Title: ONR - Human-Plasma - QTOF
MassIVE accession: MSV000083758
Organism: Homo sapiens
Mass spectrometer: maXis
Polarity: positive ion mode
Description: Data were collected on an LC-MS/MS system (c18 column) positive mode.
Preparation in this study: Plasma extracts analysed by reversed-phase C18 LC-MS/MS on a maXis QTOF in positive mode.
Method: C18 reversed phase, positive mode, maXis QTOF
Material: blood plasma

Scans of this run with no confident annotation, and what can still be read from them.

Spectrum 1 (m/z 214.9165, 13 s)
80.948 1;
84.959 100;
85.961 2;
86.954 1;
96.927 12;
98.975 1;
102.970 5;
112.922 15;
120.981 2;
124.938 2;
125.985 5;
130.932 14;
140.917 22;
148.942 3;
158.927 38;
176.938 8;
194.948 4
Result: Likely inorganic or metal-containing ion. Estimated probability 0.80.

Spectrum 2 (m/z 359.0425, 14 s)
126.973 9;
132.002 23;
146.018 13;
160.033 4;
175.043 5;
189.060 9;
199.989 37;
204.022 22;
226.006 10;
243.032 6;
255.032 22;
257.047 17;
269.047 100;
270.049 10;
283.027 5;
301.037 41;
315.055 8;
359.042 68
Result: Candidate ion formulas, none certain: C15H11N4O5S+ 0.09.

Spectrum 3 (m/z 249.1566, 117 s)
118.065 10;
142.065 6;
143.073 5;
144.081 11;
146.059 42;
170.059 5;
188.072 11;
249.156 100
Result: Tentative composition C12H22N2NaO2+. This ion alone may not settle the call.

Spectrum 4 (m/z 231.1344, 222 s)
79.054 8 <C6H7+>;
103.055 8;
105.069 100;
106.072 3;
127.072 17;
139.071 8;
231.134 12 <C11H15N6+ (precursor)>
Result: Ion C11H15N6+, likely [M+H]+ of C11H14N6; structure open. Estimated probability 0.79.
Possible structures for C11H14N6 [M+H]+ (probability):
- 2-N-[(2-methylphenyl)methyl]-1,3,5-triazine-2,4,6-triamine, Cc1ccccc1CNc1nc(N)nc(N)n1: 0.50
- 2-N-[(4-methylphenyl)methyl]-1,3,5-triazine-2,4,6-triamine, Cc1ccc(CNc2nc(N)nc(N)n2)cc1: 0.04
- something else: 0.46

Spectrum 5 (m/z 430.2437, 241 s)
81.068 2;
84.082 1;
99.045 4;
102.092 6 <C5H12NO+>;
115.039 17 <C5H7O3+>;
123.116 16 <C9H15+>;
124.118 3;
159.064 38 <C7H11O4+>;
160.063 2;
176.091 4;
216.070 1;
216.122 100 <C10H18NO4+>;
217.126 16;
218.129 1;
242.138 6 <C12H20NO4+>;
430.243 13 <C21H36NO8+ (precursor)>
Result: [M+H]+ of C21H35NO8, probably COC(=O)CCC(=O)OCCN1C(C)(C)CC(OC(=O)CCC(=O)OC)CC1(C)C. Estimated probability 0.78.
Possible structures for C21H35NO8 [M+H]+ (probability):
- COC(=O)CCC(=O)OCCN1C(C)(C)CC(OC(=O)CCC(=O)OC)CC1(C)C: 0.78
- something else: 0.22

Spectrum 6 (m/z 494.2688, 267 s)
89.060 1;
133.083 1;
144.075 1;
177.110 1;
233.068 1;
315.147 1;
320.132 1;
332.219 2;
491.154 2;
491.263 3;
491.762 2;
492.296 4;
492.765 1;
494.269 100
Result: Low-mass fragments fit 144.075 C5H10N3O2+, 89.060 C4H9O2+. Possible markers: 89.060 (polyethylene glycol unit).

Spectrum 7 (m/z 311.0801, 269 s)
92.049 19 <C6H6N+>;
93.054 2;
108.044 36 <C6H6NO+>;
109.047 3;
127.050 3;
141.052 3;
154.060 10 <C6H8N3O2+>;
155.067 7;
156.010 39 <C6H6NO2S+>;
156.076 100 <C6H10N3O2+>;
157.013 3;
157.048 2;
157.078 7;
173.058 9;
218.023 9 <C6H8N3O4S+ loss of C6H7N>;
230.079 4;
245.102 12 <C12H13N4O2+ loss of H2O2S>;
311.080 17 <C12H15N4O4S+ (precursor)>
Result: [M+H]+ of C12H14N4O4S, probably Sulfadimethoxine, COc1cc(NS(=O)(=O)c2ccc(N)cc2)nc(OC)n1. Class: Benzene and substituted derivatives. Estimated probability 0.79.
Possible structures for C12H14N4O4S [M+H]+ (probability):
- Sulfadimethoxine, COc1cc(NS(=O)(=O)c2ccc(N)cc2)nc(OC)n1: 0.79
- sulphamoprine, COc1cc(OC)nc(NS(=O)(=O)c2ccc(N)cc2)n1: 0.09
- Sulfadoxine, COc1ncnc(NS(=O)(=O)c2ccc(N)cc2)c1OC: 0.05
- something else: 0.07

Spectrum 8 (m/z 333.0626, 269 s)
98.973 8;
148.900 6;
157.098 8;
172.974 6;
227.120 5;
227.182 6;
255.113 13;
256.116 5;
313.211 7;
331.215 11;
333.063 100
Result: Composition C12H14N4NaO4S+; not identified further. This ion alone may not settle the call.

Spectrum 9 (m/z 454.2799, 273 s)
181.063 3 <C13H9O+>;
262.226 3;
272.204 5;
290.211 50 <C18H28NO2+>;
291.215 16;
308.220 7 <C18H30NO3+>;
309.218 4 <C22H29O+>;
313.195 3;
436.270 8 <C24H38NO6+ loss of H2O>;
437.275 5;
452.255 5;
454.280 100 <C24H40NO7+ (precursor)>
Result: Ion C24H40NO7+, likely [M+H]+ of C24H39NO7; structure open. Estimated probability 0.86.

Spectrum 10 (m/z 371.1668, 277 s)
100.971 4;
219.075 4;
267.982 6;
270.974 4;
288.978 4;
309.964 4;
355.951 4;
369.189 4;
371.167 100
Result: Tentative composition C16H28NaO8+. This scan alone may not settle the call.

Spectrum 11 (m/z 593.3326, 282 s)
164.921 3;
325.151 3;
343.164 63;
344.172 100 <C22H22N3O+>;
345.175 21;
346.181 3;
463.243 2;
467.252 3;
468.250 20;
469.257 18 <C28H37O6+>;
471.266 2;
590.297 2;
591.318 11;
593.331 38 <C33H45N4O6+ (precursor)>
Result: Ion C33H45N4O6+, likely [M+H]+ of C33H44N4O6; structure open. Class: Tetrapyrroles and derivatives. Estimated probability 0.72.
Possible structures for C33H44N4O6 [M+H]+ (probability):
- CCC1=C(C)C(Cc2[nH]c(C=C3N=C(CC4NC(=O)C(C)C4CC)C(C)=C3CCC(=O)O)c(CCC(=O)O)c2C)NC1=O (in silico): 0.16
- something else: 0.84

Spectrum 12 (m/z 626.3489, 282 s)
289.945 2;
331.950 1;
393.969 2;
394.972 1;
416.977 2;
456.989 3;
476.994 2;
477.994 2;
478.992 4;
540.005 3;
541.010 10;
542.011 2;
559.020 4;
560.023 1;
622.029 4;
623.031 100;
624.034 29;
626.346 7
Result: Tentative composition C32H52NO11+. This scan alone may not settle the call. Some main peaks are unassigned, so the spectrum may be mixed.

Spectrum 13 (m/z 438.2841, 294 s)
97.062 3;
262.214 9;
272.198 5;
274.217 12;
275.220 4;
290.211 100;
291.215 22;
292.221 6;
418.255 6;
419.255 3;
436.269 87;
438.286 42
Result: Candidate ion formulas, none certain: C24H40NO6+ 0.66. Under C24H40NO6+: fragments: 290.211 C18H28NO2+, 274.217 C18H28NO+, 272.198 C18H26NO+, 262.214 C17H28NO+.

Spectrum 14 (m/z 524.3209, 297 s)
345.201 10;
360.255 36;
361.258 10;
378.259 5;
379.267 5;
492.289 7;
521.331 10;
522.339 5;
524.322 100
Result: Ion C28H46NO8+, likely [M+H]+ of C28H45NO8; structure open.

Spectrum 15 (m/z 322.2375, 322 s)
122.059 2 <C7H8NO+>;
123.066 3;
136.075 4 <C8H10NO+>;
137.083 1;
150.093 1;
178.122 2;
179.130 8;
180.133 2;
192.136 5 <C12H18NO+>;
206.156 1;
220.169 1;
262.217 10 <C17H28NO+ loss of C2H4O2>;
263.219 2;
265.170 1;
290.211 50 <C18H28NO2+ loss of CH4O>;
291.214 10;
292.215 1;
322.237 100 <C19H32NO3+ (precursor)>
Result: [M+H]+ of C19H31NO3; a weak lead is methyl 12-(5-hydroxy-6-methyl-2-pyridinyl)dodecanoate, COC(=O)CCCCCCCCCCCc1ccc(O)c(C)n1 or something close to it. Estimated probability 0.50.
Possible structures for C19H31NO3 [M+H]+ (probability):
- methyl 12-(5-hydroxy-6-methyl-2-pyridinyl)dodecanoate, COC(=O)CCCCCCCCCCCc1ccc(O)c(C)n1: 0.27
- something else: 0.73

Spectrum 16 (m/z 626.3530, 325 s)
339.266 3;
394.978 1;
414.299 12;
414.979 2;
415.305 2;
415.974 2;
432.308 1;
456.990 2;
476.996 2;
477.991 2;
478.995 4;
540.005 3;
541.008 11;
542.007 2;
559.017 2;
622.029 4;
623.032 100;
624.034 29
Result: Ion C32H52NO11+, likely [M+H]+ of C32H51NO11; structure open. Some main peaks are unassigned, so the spectrum may be mixed.

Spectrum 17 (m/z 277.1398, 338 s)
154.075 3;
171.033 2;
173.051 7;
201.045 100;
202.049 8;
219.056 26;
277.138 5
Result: Tentative composition C14H22NaO4+. This ion alone may not settle the call. Some main peaks are unassigned, so the spectrum may be mixed.

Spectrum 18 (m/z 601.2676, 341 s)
285.124 13;
299.137 100 <C17H19N2O3+>;
300.143 29;
301.155 7;
303.140 4
Result: Tentative composition C33H37N4O7+. This scan alone may not settle the call. Estimated probability 0.82.

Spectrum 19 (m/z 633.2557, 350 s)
205.096 8 <C11H13N2O2+>;
229.095 4 <C13H13N2O2+>;
255.113 9 <C15H15N2O2+>;
286.129 6;
299.138 100 <C17H19N2O3+>;
300.142 20;
301.117 9 <C16H17N2O4+>;
301.147 4;
315.135 4;
326.126 4 <C21H16N3O+>;
327.133 11;
399.153 4;
411.157 4;
427.149 11;
428.152 4;
429.164 14;
430.168 4;
633.255 49 <C33H37N4O9+ (precursor)>
Result: Tentative composition C33H37N4O9+. Estimated probability 0.66.

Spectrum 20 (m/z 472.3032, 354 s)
355.245 5;
397.283 4;
454.289 10 <C26H41NNaO4+ loss of H2O>;
455.296 3;
472.303 100 <C26H43NNaO5+ (precursor)>
Result: [M+Na]+ of C26H43NO5; probably glycodeoxycholic acid, CC(CCC(=O)NCC(=O)O)C1CCC2C3CCC4CC(O)CCC4(C)C3CC(O)C12C or a near isomer. This scan alone may not settle the call. Estimated probability 0.74.
Possible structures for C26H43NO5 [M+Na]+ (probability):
- glycodeoxycholic acid, CC(CCC(=O)NCC(=O)O)C1CCC2C3CCC4CC(O)CCC4(C)C3CC(O)C12C: 0.36
- Glycoursodeoxycholic acid, CC(CCC(=O)NCC(=O)O)C1CCC2C3C(O)CC4CC(O)CCC4(C)C3CCC12C: 0.04
- CC(=O)NC1CCC2(C)C(C1)CC(O)C1C2CC(O)C2(C)C(C(C)CCC(=O)O)CCC12: 0.03
- something else: 0.57

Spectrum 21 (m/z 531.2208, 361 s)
309.185 28 <C21H25O2+>;
310.186 5;
355.190 73 <C22H27O4+>;
356.193 18;
485.217 14;
494.280 5;
529.316 4;
531.220 100 <C26H36NaO10+ (precursor)>
Result: Ion C26H36NaO10+, likely [M+Na]+ of C26H36O10; structure open. Estimated probability 0.90.

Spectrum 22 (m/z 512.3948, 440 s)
96.089 5;
102.093 7;
123.115 12 <C9H15+>;
255.231 39 <C16H31O2+>;
312.289 100 <C19H38NO2+>;
313.290 25;
512.397 10 <C29H54NO6+ (precursor)>
Result: Tentative composition C29H54NO6+. This scan alone may not settle the call. Estimated probability 0.74.
Possible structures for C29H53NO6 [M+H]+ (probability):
- CCCCCCCCCCCCCC(=O)OCCN1C(C)(C)CC(OC(=O)CCC(=O)O)CC1(C)C (in silico): 0.11
- something else: 0.89

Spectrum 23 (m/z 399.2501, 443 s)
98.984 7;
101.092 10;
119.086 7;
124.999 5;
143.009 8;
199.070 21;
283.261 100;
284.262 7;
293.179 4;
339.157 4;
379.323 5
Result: Tentative composition C18H40O7P+. Some main peaks are unassigned, so the spectrum may be mixed.

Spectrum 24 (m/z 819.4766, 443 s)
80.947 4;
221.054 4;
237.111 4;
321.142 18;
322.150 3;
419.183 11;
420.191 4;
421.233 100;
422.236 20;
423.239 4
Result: Tentative composition C36H78NaO14P2+. Estimated probability 0.82.

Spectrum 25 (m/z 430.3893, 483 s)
311.294 100 <C20H39O2+>;
312.298 33;
313.302 6;
315.191 3;
430.388 12 <C25H52NO4+ (precursor)>
Result: [M]+ of C25H52NO4; a weak lead is bis(2-hydroxyethyl)-methyl-(2-octadecanoyloxyethyl)azanium, CCCCCCCCCCCCCCCCCC(=O)OCC[N+](C)(CCO)CCO or something close to it. Estimated probability 0.62.
Possible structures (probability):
- bis(2-hydroxyethyl)-methyl-(2-octadecanoyloxyethyl)azanium, CCCCCCCCCCCCCCCCCC(=O)OCC[N+](C)(CCO)CCO as [M]+: 0.62
- 2-(2-prop-2-enoxyethoxy)ethyl octadecanoate, C=CCOCCOCCOC(=O)CCCCCCCCCCCCCCCCC as [M+NH4]+: 0.04
- 2-[2-[2-(methylamino)ethoxy]ethoxy]ethyl octadecanoate, CCCCCCCCCCCCCCCCCC(=O)OCCOCCOCCNC as [M+H]+: 0.03
- something else: 0.31
